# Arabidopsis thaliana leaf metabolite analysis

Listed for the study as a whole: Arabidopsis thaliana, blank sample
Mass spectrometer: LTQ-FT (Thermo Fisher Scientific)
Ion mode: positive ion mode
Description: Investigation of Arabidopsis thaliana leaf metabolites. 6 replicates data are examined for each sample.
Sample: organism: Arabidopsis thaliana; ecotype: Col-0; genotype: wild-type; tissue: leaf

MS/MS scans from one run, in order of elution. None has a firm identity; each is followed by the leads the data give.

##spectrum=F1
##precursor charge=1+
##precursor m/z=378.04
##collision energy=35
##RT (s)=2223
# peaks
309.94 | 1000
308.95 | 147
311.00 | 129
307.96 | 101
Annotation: Likely inorganic or metal-containing ion. (p = 0.80)

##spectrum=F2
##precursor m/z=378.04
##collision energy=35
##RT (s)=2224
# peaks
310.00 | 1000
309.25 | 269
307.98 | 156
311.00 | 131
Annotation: Likely inorganic or metal-containing ion. A better scan would help confirm this. (p = 0.78)

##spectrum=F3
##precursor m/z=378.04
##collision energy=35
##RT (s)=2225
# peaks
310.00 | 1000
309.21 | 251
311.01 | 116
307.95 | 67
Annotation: Likely inorganic or metal-containing ion. A better scan would help confirm this. (p = 0.78)

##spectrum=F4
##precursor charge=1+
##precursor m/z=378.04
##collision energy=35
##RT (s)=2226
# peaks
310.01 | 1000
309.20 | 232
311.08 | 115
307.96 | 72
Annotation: Likely inorganic or metal-containing ion. A better scan would help confirm this. (p = 0.78)

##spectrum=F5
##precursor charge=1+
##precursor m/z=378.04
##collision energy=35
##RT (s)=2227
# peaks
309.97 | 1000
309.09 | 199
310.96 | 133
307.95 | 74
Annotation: Likely inorganic or metal-containing ion. (p = 0.80)

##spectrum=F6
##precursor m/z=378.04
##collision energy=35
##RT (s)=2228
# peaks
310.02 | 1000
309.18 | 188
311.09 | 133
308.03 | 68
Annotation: Likely inorganic or metal-containing ion. A better scan would help confirm this. (p = 0.78)

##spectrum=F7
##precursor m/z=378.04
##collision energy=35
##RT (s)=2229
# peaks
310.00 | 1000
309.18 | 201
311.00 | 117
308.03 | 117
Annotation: Likely inorganic or metal-containing ion. A better scan would help confirm this. (p = 0.78)

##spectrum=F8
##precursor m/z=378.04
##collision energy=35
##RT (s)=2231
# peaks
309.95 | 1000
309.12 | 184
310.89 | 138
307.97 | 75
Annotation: Likely inorganic or metal-containing ion. A better scan would help confirm this. (p = 0.78)
